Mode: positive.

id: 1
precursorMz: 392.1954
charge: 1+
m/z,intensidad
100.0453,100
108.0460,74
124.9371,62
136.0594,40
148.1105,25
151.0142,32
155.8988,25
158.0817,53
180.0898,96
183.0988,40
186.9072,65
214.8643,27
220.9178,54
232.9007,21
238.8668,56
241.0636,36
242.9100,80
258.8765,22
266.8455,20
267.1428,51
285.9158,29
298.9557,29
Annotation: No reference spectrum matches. No confident formula. By mass alone: 158.0817 C7H12NO3+. RT 1080 s.

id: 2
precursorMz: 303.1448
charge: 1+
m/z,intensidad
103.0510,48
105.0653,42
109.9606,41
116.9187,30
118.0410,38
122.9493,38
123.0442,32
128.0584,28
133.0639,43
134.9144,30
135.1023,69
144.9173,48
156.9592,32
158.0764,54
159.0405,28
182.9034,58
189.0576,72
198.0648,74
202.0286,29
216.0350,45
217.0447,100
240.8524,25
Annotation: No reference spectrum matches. No confident formula. By mass alone: 135.1023 C6H15O3+, 123.0442 C7H7O2+, 103.0510 C3H7N2O2+. RT 1082 s.

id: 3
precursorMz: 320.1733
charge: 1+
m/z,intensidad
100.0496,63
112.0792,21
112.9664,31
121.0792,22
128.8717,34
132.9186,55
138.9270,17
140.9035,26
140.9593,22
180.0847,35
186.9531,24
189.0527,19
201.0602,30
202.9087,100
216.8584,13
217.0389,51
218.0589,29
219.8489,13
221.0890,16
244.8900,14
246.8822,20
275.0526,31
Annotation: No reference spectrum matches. No confident formula. RT 1086 s.

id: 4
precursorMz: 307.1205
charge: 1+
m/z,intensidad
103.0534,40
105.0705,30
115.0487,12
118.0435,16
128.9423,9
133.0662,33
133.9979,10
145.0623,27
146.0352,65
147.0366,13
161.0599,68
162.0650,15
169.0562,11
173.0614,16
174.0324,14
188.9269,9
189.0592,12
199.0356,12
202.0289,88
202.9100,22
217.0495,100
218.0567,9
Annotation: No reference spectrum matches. No confident formula. By mass alone: 146.0352 C7H4N3O+, 105.0705 C8H9+. RT 1098 s.

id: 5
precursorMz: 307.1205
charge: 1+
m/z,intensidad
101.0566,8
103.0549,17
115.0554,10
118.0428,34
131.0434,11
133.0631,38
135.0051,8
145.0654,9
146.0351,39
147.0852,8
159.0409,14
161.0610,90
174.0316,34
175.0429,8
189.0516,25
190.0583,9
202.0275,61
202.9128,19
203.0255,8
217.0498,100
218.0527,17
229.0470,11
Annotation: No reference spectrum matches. No confident formula. Neutral losses: C6H10O4 to 161.0610. By mass alone: 146.0351 C7H4N3O+, 103.0549 C8H7+. RT 1114 s.

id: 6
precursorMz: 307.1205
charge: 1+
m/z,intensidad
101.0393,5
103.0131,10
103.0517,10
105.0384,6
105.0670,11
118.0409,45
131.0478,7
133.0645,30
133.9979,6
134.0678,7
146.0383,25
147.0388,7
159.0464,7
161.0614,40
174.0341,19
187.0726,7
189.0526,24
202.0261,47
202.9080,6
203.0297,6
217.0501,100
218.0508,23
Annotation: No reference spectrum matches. No confident formula. Neutral losses: C6H10O4 to 161.0614. By mass alone: 118.0409 C6H4N3+, 101.0393 C8H5+. RT 1121 s.

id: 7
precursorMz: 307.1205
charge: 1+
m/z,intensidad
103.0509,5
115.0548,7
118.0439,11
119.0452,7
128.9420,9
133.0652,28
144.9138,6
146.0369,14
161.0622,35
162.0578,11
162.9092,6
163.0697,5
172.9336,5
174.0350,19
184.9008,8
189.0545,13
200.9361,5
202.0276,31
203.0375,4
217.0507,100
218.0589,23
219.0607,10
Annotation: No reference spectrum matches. No confident formula. Neutral losses: C6H10O4 to 161.0622. By mass alone: 115.0548 C9H7+. RT 1130 s.

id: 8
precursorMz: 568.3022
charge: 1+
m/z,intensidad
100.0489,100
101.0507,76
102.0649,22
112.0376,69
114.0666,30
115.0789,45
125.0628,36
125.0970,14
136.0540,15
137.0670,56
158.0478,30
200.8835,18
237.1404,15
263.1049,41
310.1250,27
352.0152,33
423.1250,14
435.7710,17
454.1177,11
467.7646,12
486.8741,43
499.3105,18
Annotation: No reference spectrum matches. No confident formula. By mass alone: 125.0970 C8H13O+, 114.0666 C4H8N3O+. RT 1139 s.

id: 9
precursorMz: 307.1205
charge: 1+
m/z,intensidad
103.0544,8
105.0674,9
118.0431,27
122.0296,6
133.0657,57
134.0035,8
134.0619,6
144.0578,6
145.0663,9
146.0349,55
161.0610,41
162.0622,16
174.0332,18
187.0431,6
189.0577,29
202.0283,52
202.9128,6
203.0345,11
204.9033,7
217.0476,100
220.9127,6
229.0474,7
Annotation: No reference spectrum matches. No confident formula. Neutral losses: C6H10O4 to 161.0610. By mass alone: 103.0544 C8H7+. RT 1143 s.

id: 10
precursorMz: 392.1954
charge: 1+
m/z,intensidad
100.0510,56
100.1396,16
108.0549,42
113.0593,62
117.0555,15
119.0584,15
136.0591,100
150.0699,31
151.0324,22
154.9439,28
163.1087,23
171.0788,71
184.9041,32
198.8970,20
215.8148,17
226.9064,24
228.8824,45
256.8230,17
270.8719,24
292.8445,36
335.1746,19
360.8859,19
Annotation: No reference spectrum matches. No confident formula. By mass alone: 163.1087 C6H15N2O3+, 117.0555 C5H9O3+, 100.0510 C3H6N3O+. RT 1147 s.

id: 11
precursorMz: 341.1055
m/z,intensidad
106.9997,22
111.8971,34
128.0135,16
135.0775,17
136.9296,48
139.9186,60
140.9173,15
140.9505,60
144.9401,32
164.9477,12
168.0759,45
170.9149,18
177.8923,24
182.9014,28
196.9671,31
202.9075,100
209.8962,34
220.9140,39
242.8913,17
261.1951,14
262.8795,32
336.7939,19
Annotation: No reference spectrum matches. No confident formula. RT 1149 s.

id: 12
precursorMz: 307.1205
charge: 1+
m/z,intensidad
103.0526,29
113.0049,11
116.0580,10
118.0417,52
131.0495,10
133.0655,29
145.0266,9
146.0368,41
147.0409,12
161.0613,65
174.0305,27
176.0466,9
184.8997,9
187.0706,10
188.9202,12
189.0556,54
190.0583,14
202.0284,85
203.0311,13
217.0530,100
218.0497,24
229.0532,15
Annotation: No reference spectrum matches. No confident formula. Neutral losses: C6H10O4 to 161.0613. RT 1153 s.

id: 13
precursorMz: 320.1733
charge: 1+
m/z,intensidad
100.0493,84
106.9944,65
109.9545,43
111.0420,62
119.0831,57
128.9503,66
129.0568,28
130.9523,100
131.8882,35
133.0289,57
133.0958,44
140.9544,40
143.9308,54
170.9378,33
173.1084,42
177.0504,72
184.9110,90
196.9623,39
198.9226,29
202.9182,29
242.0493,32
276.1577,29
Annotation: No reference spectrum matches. No confident formula. By mass alone: 173.1084 C11H13N2+. RT 1159 s.

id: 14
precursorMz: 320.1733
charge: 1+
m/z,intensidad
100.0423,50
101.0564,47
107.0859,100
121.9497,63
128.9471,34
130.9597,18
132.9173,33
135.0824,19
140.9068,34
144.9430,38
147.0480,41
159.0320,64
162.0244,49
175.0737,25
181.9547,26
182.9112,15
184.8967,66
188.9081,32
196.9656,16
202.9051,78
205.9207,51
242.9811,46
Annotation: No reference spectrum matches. No confident formula. By mass alone: 107.0859 C8H11+. RT 1173 s.

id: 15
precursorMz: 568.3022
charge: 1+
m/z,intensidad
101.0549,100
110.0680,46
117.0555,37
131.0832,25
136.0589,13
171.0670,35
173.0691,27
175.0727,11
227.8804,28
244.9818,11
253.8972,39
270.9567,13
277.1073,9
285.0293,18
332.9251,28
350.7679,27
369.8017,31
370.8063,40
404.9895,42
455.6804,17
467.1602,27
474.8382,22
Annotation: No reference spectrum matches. No confident formula. By mass alone: 171.0670 C9H7N4+, 117.0555 C5H9O3+. RT 1184 s.

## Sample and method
Listed for the study as a whole: Human, Rat, Mouse, Monkey
Acquired on: 6530 QTOF/MS
This injection: time: 4 h; material: liver microsomes
Data set: sildenafil citrate in vitro metabolism data at human, rat, mouse, monkey, dog microsome
